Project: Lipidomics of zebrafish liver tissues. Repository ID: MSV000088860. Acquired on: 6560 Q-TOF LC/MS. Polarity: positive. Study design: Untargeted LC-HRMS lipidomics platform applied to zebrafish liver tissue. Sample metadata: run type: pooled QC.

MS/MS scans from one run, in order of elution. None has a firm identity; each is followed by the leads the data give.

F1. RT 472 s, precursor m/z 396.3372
strong (>30%): 85.1006 [C6H13+] 89.0599 [C4H9O2+] 133.0848 [C6H13O3+]
medium (5-30%): 71.0871 82.0368 90.0626 92.0780 177.1100 195.1198
Call: [M+NH4]+ of C20H42O6; a weak lead is 2-[2-[2-[2-(2-decoxyethoxy)ethoxy]ethoxy]ethoxy]ethanol, CCCCCCCCCCOCCOCCOCCOCCOCCO or something close to it. Class: Organooxygen compounds. A better scan would help confirm this.
Chance of each structure for C20H42O6 [M+NH4]+: 2-[2-[2-[2-(2-decoxyethoxy)ethoxy]ethoxy]ethoxy]ethanol, CCCCCCCCCCOCCOCCOCCOCCOCCO, p=52% | CCCCC(C)CCCCOCCOCCOCCOCCOCCO, p=6% | CCCCCC(CCC)COCCOCCOCCOCCOCCO, p=4% | none of these, p=38%

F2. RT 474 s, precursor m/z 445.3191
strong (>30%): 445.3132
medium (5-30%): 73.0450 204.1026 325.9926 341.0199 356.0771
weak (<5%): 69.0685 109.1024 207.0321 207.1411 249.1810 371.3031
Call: Reads as siloxane background ion. A better scan would help confirm this.

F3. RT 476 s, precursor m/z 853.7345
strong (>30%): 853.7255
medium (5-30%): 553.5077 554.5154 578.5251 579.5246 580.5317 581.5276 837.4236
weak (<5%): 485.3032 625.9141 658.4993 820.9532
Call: Best ion formula, uncertain: C55H97O6+.

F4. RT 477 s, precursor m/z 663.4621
strong (>30%): 607.3900 [C38H56O4P+ loss of C4H8] 663.4570 [C42H64O4P+ precursor]
medium (5-30%): 496.2694 551.3274 [C34H48O4P+] 552.3295
weak (<5%): 608.1437
Call: Tentatively Tris(2,4-di-tert-butylphenyl)phosphate, CC(C)(C)c1ccc(OP(=O)(Oc2ccc(C(C)(C)C)cc2C(C)(C)C)Oc2ccc(C(C)(C)C)cc2C(C)(C)C)c(C(C)(C)C)c1 (C42H63O4P, [M+H]+). Class: Organic phosphoric acids and derivatives.
Chance of each structure for C42H63O4P [M+H]+: Tris(2,4-di-tert-butylphenyl)phosphate, CC(C)(C)c1ccc(OP(=O)(Oc2ccc(C(C)(C)C)cc2C(C)(C)C)Oc2ccc(C(C)(C)C)cc2C(C)(C)C)c(C(C)(C)C)c1, p=58% | none of these, p=42%

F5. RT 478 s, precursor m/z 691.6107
strong (>30%): 369.3509 [C27H45+]
medium (5-30%): 81.0702 [C6H9+] 162.1341 193.2004 203.1791 [C15H23+] 243.2094 [C18H27+] 370.3510
weak (<5%): 229.1940 [C17H25+]
Call: Likely the lipid CE 20:3;O (C47H78O3, [M+H]+).

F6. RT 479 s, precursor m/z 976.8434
strong (>30%): 976.8364 [C63H110NO6+ precursor]
medium (5-30%): 90.0896 175.1470 [C13H19+] 189.1645 [C14H21+] 223.1441 227.1752 265.2514 [C18H33O+] 314.3412 [C20H44NO+] 589.5100 632.5687 663.5198 [C43H69NO4+•] 677.5569 [C41H75NO6+•] 959.7949
weak (<5%): 551.5004 [C35H67O4+]
Call: Ion formula C63H110NO6+; adduct and structure open.

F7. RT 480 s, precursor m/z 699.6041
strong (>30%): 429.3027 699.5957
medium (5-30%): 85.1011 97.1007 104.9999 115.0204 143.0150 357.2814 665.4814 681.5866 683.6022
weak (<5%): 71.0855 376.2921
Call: Precursor loses H2O to 681.5866. By mass alone: 97.1007 C7H13+, 85.1011 C6H13+, 71.0855 C5H11+.

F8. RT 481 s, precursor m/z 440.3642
strong (>30%): 89.0599 [C4H9O2+] 133.0853 [C6H13O3+]
medium (5-30%): 71.0854 [C5H11+] 73.0653 [C4H9O+] 85.1003 [C6H13+] 239.1471 [C10H23O6+]
Call: [M+NH4]+ of C22H46O7; a weak lead is CCCCCCCCCCOCCOCCOCCOCCOCCOCCO or something close to it.
Chance of each structure for C22H46O7 [M+NH4]+: CCCCCCCCCCOCCOCCOCCOCCOCCOCCO, p=61% | CC(C)CCCCCCCOCCOCCOCCOCCOCCOCCO, p=6% | none of these, p=33%
